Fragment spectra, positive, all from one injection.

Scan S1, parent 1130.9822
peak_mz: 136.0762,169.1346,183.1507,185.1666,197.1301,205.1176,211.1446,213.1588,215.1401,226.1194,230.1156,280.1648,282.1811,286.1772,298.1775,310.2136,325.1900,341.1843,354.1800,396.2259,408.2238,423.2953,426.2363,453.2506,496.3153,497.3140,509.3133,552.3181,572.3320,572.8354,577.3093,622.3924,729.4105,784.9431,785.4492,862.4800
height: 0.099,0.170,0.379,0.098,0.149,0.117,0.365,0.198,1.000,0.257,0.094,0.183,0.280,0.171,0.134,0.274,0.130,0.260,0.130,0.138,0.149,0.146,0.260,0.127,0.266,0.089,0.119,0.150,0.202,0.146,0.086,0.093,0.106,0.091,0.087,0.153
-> Fragments with one fitting formula: 169.1346 C9H17N2O+. Eluted at 268 s.

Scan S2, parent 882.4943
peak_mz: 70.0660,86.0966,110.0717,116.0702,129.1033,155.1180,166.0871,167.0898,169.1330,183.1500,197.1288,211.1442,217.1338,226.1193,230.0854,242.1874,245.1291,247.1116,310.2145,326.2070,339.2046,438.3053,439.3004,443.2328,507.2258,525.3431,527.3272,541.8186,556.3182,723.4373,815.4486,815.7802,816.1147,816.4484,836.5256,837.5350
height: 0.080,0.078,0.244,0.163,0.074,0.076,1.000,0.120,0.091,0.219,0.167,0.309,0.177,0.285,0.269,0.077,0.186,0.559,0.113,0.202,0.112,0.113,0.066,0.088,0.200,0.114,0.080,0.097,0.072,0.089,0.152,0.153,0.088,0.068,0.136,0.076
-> Fragments with one fitting formula: 129.1033 C6H13N2O+, 116.0702 C5H10NO2+, 86.0966 C5H12N+, 70.0660 C4H8N+. Eluted at 269 s.

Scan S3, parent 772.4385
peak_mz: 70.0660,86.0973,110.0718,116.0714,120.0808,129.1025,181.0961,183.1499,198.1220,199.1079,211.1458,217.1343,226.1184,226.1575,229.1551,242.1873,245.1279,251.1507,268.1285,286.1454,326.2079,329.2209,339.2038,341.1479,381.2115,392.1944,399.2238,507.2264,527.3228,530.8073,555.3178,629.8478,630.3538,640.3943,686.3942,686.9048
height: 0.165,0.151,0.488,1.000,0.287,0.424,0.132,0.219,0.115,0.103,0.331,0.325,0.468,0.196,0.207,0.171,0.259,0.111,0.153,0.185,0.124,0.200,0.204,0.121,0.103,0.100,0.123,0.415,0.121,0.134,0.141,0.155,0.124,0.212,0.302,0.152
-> Losses from the precursor: C5H8O4 to 640.3943. Fragments with one fitting formula: 120.0808 C8H10N+, 116.0714 C5H10NO2+, 86.0973 C5H12N+, 70.0660 C4H8N+. Eluted at 266 s.

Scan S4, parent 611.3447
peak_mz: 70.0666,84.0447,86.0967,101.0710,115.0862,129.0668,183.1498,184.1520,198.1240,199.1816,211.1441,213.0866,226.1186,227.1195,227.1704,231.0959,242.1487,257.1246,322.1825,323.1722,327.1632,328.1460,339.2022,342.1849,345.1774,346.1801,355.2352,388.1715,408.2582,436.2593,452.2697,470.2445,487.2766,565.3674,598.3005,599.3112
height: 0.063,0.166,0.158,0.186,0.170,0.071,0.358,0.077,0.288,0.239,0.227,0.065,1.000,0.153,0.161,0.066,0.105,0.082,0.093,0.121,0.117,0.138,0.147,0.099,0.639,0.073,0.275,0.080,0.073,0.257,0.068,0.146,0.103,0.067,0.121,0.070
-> Fragments with one fitting formula: 115.0862 C5H11N2O+, 101.0710 C4H9N2O+, 86.0967 C5H12N+, 84.0447 C4H6NO+. Eluted at 222 s.

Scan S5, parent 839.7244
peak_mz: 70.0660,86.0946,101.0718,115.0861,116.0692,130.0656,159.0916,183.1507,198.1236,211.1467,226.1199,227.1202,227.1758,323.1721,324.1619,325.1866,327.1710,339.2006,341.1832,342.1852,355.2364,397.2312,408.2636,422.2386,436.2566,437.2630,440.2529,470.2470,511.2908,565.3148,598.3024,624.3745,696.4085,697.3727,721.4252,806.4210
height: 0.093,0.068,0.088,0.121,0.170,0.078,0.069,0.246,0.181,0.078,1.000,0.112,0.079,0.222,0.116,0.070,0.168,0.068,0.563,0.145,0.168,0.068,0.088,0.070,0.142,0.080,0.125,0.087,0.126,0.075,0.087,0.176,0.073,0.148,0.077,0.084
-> Fragments with one fitting formula: 159.0916 C10H11N2+, 130.0656 C9H8N+, 115.0861 C5H11N2O+, 101.0718 C4H9N2O+, 70.0660 C4H8N+. Eluted at 265 s.

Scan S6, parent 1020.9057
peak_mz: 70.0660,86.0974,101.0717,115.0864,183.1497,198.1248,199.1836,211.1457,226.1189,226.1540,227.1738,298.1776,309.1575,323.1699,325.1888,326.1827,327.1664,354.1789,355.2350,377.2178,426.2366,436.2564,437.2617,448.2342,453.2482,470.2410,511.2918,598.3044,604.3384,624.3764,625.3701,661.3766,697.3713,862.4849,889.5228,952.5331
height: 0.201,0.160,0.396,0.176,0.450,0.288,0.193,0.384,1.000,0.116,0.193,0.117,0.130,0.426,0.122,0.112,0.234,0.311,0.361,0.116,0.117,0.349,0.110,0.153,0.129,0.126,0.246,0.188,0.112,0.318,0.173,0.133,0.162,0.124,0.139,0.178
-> Fragments with one fitting formula: 115.0864 C5H11N2O+, 101.0717 C4H9N2O+, 86.0974 C5H12N+, 70.0660 C4H8N+. Eluted at 278 s.

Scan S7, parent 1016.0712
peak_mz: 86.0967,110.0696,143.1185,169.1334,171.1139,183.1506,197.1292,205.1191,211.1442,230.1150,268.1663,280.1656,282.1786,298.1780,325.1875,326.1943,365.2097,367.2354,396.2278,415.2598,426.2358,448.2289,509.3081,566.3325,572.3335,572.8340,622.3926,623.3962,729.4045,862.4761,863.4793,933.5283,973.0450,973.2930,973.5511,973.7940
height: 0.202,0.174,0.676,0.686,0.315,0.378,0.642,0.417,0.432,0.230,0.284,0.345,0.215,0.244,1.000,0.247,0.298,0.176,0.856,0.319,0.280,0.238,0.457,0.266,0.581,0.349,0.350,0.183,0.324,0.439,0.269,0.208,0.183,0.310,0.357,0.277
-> Fragments with one fitting formula: 143.1185 C7H15N2O+, 86.0967 C5H12N+. Eluted at 262 s.

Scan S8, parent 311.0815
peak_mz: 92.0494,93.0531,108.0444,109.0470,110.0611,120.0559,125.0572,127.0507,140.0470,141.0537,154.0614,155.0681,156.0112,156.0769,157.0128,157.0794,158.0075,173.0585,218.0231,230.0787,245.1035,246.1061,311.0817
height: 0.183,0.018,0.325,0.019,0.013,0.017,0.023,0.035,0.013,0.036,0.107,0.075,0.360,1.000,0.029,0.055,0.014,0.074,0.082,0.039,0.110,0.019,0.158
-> [M+H]+ of C12H14N4O4S, probably Sulfadimethoxine, COc1cc(NS(=O)(=O)c2ccc(N)cc2)nc(OC)n1. Class: Benzene and substituted derivatives. Eluted at 222 s.
Candidates for C12H14N4O4S [M+H]+, with the chance of each: 0.79 Sulfadimethoxine, COc1cc(NS(=O)(=O)c2ccc(N)cc2)nc(OC)n1; 0.09 sulphamoprine, COc1cc(OC)nc(NS(=O)(=O)c2ccc(N)cc2)n1; 0.05 Sulfadoxine, COc1ncnc(NS(=O)(=O)c2ccc(N)cc2)c1OC; 0.07 none of these
Assigned peaks: 311.0817 precursor; 245.1035 C12H13N4O2+ (H2O2S lost); 218.0231 C6H8N3O4S+ (*S(=O)(=O)Nc1cc(OC)nc(OC)n1); 156.0769 C6H10N3O2+ (*Nc1cc(OC)nc(OC)n1); 156.0112 C6H6NO2S+ (*S(=O)(=O)c1ccc(N)cc1); 154.0614 C6H8N3O2+ (*Nc1cc(OC)nc(OC)n1); 108.0444 C6H6NO+; 92.0494 C6H6N+ (*c1ccc(N)cc1)

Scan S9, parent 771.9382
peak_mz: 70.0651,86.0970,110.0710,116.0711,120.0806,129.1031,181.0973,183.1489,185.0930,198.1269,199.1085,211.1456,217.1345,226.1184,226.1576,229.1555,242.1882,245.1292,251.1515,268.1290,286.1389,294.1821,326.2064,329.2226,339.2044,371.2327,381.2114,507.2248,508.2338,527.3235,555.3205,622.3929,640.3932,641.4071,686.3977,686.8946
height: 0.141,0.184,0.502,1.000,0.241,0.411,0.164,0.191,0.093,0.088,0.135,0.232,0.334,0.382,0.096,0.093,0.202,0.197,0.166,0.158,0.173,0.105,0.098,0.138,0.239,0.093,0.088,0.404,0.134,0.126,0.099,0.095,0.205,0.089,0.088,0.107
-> Fragments with one fitting formula: 129.1031 C6H13N2O+, 120.0806 C8H10N+, 116.0711 C5H10NO2+, 86.0970 C5H12N+, 70.0651 C4H8N+. Eluted at 268 s.

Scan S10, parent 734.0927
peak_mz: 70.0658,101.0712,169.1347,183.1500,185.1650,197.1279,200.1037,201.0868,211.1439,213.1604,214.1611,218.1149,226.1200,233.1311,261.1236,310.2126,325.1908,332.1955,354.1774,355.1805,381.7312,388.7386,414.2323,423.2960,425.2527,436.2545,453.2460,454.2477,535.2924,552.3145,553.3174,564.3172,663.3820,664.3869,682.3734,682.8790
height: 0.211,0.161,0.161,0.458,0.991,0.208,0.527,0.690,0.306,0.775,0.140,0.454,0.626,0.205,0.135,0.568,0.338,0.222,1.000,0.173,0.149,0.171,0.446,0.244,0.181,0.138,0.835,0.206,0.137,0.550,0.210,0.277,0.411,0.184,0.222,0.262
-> Fragments with one fitting formula: 169.1347 C9H17N2O+, 101.0712 C4H9N2O+, 70.0658 C4H8N+. Eluted at 218 s.

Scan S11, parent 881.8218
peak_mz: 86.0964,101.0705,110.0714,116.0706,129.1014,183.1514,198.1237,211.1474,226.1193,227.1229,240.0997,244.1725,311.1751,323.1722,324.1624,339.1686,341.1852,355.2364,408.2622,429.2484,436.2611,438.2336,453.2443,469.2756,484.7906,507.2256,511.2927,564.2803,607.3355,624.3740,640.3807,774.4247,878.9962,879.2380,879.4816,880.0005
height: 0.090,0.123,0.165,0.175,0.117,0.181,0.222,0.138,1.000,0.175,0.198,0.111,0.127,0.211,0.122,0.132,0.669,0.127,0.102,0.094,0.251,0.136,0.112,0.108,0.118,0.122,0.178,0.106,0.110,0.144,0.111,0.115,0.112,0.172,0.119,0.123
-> Fragments with one fitting formula: 116.0706 C5H10NO2+, 101.0705 C4H9N2O+, 86.0964 C5H12N+. Eluted at 257 s.

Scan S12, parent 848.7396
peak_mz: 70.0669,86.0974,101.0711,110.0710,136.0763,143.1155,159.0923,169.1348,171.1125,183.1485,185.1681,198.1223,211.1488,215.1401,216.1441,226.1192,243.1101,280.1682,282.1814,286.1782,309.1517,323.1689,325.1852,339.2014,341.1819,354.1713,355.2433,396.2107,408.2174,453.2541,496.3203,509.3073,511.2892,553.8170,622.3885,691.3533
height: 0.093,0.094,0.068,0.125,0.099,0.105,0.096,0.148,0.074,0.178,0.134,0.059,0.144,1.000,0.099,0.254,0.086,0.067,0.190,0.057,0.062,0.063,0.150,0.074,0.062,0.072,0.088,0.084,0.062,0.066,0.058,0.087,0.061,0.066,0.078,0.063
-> Fragments with one fitting formula: 169.1348 C9H17N2O+, 136.0763 C8H10NO+, 101.0711 C4H9N2O+, 86.0974 C5H12N+. Eluted at 268 s.

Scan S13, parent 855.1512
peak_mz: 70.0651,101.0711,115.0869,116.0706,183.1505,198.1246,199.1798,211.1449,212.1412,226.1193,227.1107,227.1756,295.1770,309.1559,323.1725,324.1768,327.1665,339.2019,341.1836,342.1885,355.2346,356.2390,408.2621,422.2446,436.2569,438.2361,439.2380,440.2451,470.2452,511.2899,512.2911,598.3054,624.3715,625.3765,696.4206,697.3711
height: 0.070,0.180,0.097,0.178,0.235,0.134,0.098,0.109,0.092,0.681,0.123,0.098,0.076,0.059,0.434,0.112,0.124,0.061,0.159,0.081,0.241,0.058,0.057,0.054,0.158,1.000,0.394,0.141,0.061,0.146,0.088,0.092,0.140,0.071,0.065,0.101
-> Fragments with one fitting formula: 116.0706 C5H10NO2+, 115.0869 C5H11N2O+, 101.0711 C4H9N2O+, 70.0651 C4H8N+. Eluted at 242 s.

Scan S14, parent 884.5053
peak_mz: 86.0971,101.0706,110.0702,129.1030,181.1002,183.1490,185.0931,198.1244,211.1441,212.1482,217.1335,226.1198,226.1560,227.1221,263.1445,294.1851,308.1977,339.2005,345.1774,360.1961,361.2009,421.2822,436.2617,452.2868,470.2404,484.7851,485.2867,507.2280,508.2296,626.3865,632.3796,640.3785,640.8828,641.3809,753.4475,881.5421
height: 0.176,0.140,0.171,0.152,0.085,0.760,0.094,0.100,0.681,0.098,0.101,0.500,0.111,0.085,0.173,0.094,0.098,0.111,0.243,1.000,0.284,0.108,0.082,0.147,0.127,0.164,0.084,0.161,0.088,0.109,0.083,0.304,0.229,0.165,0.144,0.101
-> Fragments with one fitting formula: 129.1030 C6H13N2O+, 101.0706 C4H9N2O+, 86.0971 C5H12N+. Eluted at 289 s.

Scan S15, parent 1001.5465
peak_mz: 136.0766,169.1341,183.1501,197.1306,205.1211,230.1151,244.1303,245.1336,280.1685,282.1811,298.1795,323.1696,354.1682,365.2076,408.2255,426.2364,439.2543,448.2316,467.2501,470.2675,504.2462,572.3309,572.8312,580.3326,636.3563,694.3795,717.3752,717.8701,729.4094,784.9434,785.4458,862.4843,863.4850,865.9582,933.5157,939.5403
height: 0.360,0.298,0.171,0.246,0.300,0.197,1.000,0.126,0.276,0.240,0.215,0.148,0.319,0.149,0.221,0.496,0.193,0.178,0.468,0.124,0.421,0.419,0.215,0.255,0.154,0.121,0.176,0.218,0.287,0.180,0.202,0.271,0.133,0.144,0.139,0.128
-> Fragments with one fitting formula: 136.0766 C8H10NO+. Eluted at 245 s.

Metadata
Sample origin: Homo sapiens
Acquired on: maXis
Study design: Human breast milk from mothers of late preterm infants was profiled by untargeted metabolomics.
Preparation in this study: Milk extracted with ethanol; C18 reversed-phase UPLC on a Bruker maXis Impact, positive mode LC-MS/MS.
Material: breast milk
Method: C18 RP-UPLC, positive mode, Bruker maXis Impact
Extract: ethanol
Clinical group: healthy
MassIVE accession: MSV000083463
